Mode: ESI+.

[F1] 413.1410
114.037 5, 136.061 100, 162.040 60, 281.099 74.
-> Likely N6-Threonylcarbamoyladenosine, CC(O)C(NC(=O)Nc1ncnc2c1ncn2C1OC(CO)C(O)C1O)C(=O)O (C15H20N6O8, [M+H]+). Class: Purine nucleosides. (p = 0.76). Eluted at 3.1 min.
Peaks: 136.061 C5H6N5+ protonated adenine; 162.040 C6H4N5O+; 281.099 C10H13N6O4+ (C5H8O4 lost)
Candidates for C15H20N6O8 [M+H]+, with the chance of each: N6-Threonylcarbamoyladenosine, CC(O)C(NC(=O)Nc1ncnc2c1ncn2C1OC(CO)C(O)C1O)C(=O)O 0.76; other 0.24

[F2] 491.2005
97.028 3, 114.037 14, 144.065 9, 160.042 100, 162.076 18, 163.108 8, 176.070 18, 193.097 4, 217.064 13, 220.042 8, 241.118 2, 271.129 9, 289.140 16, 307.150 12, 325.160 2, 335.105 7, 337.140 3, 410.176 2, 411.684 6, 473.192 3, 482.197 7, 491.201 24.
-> Low-mass fragments fit 163.108 C6H15N2O3+, 162.076 C6H12NO4+, 144.065 C6H10NO3+. Tentative formulas, best first: C25H35N2O4S2+ 0.11. Eluted at 1.1 min.

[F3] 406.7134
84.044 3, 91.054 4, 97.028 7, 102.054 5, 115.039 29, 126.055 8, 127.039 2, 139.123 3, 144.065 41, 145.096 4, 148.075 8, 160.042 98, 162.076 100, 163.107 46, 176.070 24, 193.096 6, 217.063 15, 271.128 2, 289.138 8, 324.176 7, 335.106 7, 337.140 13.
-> Low-mass fragments fit 163.107 C6H15N2O3+, 162.076 C6H12NO4+, 144.065 C6H10NO3+, 126.055 C6H8NO2+, 115.039 C5H7O3+, 97.028 C5H5O2+. Eluted at 1.4 min.

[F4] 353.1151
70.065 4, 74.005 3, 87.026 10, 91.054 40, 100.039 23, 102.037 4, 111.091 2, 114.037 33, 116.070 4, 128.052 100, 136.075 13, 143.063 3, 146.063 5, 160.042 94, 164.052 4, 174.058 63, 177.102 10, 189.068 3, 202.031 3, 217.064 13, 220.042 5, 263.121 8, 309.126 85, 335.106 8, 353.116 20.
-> Likely Benzylpenicilloic acid, CC1(C)SC(C(NC(=O)Cc2ccccc2)C(=O)O)NC1C(=O)O (C16H20N2O5S, [M+H]+). Class: Carboxylic acids and derivatives. (p = 0.70). Eluted at 2.3 min.
Peaks: 87.026 C4H7S+; 91.054 C7H7+ benzyl/tropylium; 100.039 C4H6NO2+; 114.037 C5H8NS+; 116.070 C5H10NO2+; 128.052 C6H10NS+; 136.075 C8H10NO+; 146.063 C6H12NOS+; 160.042 C6H10NO2S+ (C10H11NO3 lost); 174.058 C7H12NO2S+ (C9H9NO3 lost); 177.102 C10H13N2O+ (C6H8O4S lost); 217.064 C8H13N2O3S+ (C8H8O2 lost); 220.042 C11H10NO2S+ (C5H11NO3 lost); 309.126 C15H21N2O3S+ (CO2 lost); 335.106 C16H19N2O4S+ (H2O lost); 353.116 precursor
Candidates for C16H20N2O5S [M+H]+, with the chance of each: Benzylpenicilloic acid, CC1(C)SC(C(NC(=O)Cc2ccccc2)C(=O)O)NC1C(=O)O 0.70; CC1(C)C(C(=O)O)N2C(=O)C(NC(=O)Cc3ccccc3)C2[SH]1O 0.07; other 0.23

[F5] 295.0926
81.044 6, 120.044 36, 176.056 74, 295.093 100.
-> Ion formula C14H11N6O2+; adduct and structure open. Class: Pteridines and derivatives. (p = 0.97). Eluted at 3.5 min.
Peaks: 81.044 C4H5N2+; 120.044 C7H6NO+ (C7H5N5O lost); 176.056 C7H6N5O+ (C7H5NO lost); 295.093 precursor
Candidates for C14H12N6O3 [M+H-H2O]+, with the chance of each: Pteroic acid, Nc1nc(O)c2nc(CNc3ccc(C(=O)O)cc3)cnc2n1 0.30; other 0.70

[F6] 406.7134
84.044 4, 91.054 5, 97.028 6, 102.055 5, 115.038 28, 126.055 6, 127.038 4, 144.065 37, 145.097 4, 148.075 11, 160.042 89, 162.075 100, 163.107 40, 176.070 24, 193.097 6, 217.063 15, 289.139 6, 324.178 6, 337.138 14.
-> Low-mass fragments fit 163.107 C6H15N2O3+, 162.075 C6H12NO4+, 144.065 C6H10NO3+, 126.055 C6H8NO2+, 115.038 C5H7O3+, 97.028 C5H5O2+, 91.054 C7H7+. Eluted at 1.8 min.

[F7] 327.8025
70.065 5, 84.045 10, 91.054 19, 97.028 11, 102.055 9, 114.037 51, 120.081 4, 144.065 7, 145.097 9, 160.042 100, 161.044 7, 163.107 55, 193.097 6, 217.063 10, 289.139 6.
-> Low-mass fragments fit 102.055 C4H8NO2+, 97.028 C5H5O2+, 91.054 C7H7+, 84.045 C4H6NO+. Possible markers: 91.054 (benzyl or tropylium). Eluted at 2.9 min.

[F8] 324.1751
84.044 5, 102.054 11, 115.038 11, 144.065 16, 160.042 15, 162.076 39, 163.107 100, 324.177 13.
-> Likely formula C12H25N3O7 ([M+H]+, ion C12H26N3O7+). (p = 0.96). Eluted at 1.1 min.
Peaks: 84.044 C4H6NO+; 102.054 C4H8NO2+; 115.038 C5H7O3+; 144.065 C6H10NO3+ (C6H16N2O4 lost); 162.076 C6H12NO4+ (C6H14N2O3 lost); 163.107 C6H15N2O3+ (C6H11NO4 lost); 324.177 precursor
Candidates for C12H25N3O7 [M+H]+, with the chance of each: 4-O-(6-Amino-6-deoxy-glucopyranosyl)-2-deoxy-streptamine, NCC1OC(OC2C(N)CC(N)C(O)C2O)C(O)C(O)C1O 0.27; Paromamine, NC1CC(N)C(OC2OC(CO)C(O)C(O)C2N)C(O)C1O 0.21; Tobramycin, fragment AB or degraded, NC1CC(N)C(OC2OC(CO)C(O)C(N)C2O)C(O)C1O 0.10; other 0.42

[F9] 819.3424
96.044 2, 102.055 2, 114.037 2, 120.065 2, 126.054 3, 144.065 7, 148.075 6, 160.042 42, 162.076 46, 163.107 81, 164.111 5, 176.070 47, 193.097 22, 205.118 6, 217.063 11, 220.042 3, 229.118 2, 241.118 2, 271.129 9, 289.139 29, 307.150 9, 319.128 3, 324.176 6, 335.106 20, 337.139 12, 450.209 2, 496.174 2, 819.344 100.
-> Low-mass fragments fit 163.107 C6H15N2O3+, 162.076 C6H12NO4+, 144.065 C6H10NO3+. Eluted at 1.1 min.

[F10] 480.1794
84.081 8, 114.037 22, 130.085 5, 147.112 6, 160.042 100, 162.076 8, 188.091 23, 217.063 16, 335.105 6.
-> Low-mass fragments fit 162.076 C6H12NO4+, 147.112 C6H15N2O2+, 130.085 C6H12NO2+, 84.081 C5H10N+. Eluted at 4.0 min.

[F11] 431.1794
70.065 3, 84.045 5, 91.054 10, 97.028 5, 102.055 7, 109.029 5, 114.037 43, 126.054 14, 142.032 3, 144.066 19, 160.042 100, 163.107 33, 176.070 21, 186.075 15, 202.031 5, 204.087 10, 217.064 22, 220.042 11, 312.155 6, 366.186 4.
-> Low-mass fragments fit 163.107 C6H15N2O3+, 126.054 C6H8NO2+, 102.055 C4H8NO2+, 97.028 C5H5O2+, 91.054 C7H7+, 84.045 C4H6NO+. Eluted at 3.1 min.

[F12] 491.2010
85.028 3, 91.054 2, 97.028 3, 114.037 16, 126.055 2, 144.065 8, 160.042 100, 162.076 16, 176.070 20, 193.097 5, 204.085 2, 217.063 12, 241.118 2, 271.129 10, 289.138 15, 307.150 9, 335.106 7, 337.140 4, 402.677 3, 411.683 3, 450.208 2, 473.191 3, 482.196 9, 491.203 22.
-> Low-mass fragments fit 162.076 C6H12NO4+, 144.065 C6H10NO3+. Eluted at 1.6 min.

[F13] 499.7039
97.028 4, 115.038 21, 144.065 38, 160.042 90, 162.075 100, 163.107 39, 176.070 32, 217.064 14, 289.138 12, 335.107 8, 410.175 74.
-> Low-mass fragments fit 163.107 C6H15N2O3+, 162.075 C6H12NO4+, 144.065 C6H10NO3+, 115.038 C5H7O3+. Eluted at 1.9 min.

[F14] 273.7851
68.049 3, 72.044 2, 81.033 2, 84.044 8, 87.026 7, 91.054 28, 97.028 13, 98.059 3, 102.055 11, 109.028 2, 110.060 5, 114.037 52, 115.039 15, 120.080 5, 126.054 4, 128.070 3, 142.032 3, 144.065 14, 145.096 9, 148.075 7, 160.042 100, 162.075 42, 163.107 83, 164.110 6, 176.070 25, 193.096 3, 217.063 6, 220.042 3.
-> Unknown. Eluted at 1.0 min.

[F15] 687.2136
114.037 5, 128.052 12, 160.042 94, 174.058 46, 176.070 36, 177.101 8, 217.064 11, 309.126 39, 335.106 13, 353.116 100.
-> Tentatively CC1(C)SC(C(NC(=O)Cc2ccccc2)C(=O)N2C(C(NC(=O)Cc3ccccc3)C(=O)O)SC(C)(C)C2C(=O)O)NC1C(=O)O or a related isomer (C32H38N4O9S2, [M+H]+). (p = 0.51). Eluted at 4.4 min.
Peaks: 114.037 C5H8NS+; 128.052 C6H10NS+; 160.042 C6H10NO2S+; 174.058 C7H12NO2S+; 176.070 C10H10NO2+; 177.101 C10H13N2O+; 335.106 C12H19N2O9+
Candidates for C32H38N4O9S2 [M+H]+, with the chance of each: CC1(C)SC(C(NC(=O)Cc2ccccc2)C(=O)N2C(C(NC(=O)Cc3ccccc3)C(=O)O)SC(C)(C)C2C(=O)O)NC1C(=O)O 0.41; other 0.59

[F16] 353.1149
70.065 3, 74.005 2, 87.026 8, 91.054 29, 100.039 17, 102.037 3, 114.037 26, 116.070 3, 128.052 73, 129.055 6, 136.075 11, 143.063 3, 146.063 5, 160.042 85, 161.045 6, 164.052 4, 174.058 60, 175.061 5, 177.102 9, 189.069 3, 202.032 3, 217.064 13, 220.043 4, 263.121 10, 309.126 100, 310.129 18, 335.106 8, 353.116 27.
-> Likely Benzylpenicilloic acid, CC1(C)SC(C(NC(=O)Cc2ccccc2)C(=O)O)NC1C(=O)O (C16H20N2O5S, [M+H]+). Class: Carboxylic acids and derivatives. (p = 0.70). Eluted at 4.3 min.
Peaks: 87.026 C4H7S+; 91.054 C7H7+ benzyl/tropylium; 100.039 C4H6NO2+; 114.037 C5H8NS+; 128.052 C6H10NS+; 136.075 C8H10NO+; 146.063 C6H12NOS+; 160.042 C6H10NO2S+ (C10H11NO3 lost); 174.058 C7H12NO2S+ (C9H9NO3 lost); 177.102 C10H13N2O+ (C6H8O4S lost); 217.064 C8H13N2O3S+ (C8H8O2 lost); 263.121 C14H19N2OS+ (C2H2O4 lost); 309.126 C15H21N2O3S+ (CO2 lost); 353.116 precursor
Candidates for C16H20N2O5S [M+H]+, with the chance of each: Benzylpenicilloic acid, CC1(C)SC(C(NC(=O)Cc2ccccc2)C(=O)O)NC1C(=O)O 0.70; CC1(C)C(C(=O)O)N2C(=O)C(NC(=O)Cc3ccccc3)C2[SH]1O 0.07; other 0.23

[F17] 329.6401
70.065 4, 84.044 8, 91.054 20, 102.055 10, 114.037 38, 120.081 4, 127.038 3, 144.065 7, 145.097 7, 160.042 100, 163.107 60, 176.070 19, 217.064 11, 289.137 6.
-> Low-mass fragments fit 102.055 C4H8NO2+, 91.054 C7H7+, 84.044 C4H6NO+. Possible markers: 91.054 (benzyl or tropylium). Eluted at 3.0 min.

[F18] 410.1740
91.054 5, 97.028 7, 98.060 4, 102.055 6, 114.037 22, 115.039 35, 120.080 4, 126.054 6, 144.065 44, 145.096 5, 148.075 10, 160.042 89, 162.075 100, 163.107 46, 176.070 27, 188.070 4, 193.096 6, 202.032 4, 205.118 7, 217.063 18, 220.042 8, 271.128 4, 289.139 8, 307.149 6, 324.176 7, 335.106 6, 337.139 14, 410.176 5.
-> Probably not a sample metabolite as such: magnesium adduct ion, MgC17H31O8Na+. (p = 0.53). Eluted at 1.0 min.

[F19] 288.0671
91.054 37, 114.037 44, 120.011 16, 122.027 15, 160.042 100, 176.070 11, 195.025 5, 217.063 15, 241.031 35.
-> Low-mass fragments fit 91.054 C7H7+. Possible markers: 91.054 (benzyl or tropylium). Tentative formulas, best first: C15H14NO3S+ 0.42; C7H18N3O5S2+ 0.13. Eluted at 4.4 min.

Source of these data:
Organism: Mus musculus
Acquired on: impact II
Preparation in this study: Extracts of adherent cells and conditioned media analysed by LC-MS/MS on a Bruker impact II qTOF.
Material: conditioned medium
Time: 24 h post exposure
Strain: LA-4
Treatment: exposed to B. thailandensis
Dataset: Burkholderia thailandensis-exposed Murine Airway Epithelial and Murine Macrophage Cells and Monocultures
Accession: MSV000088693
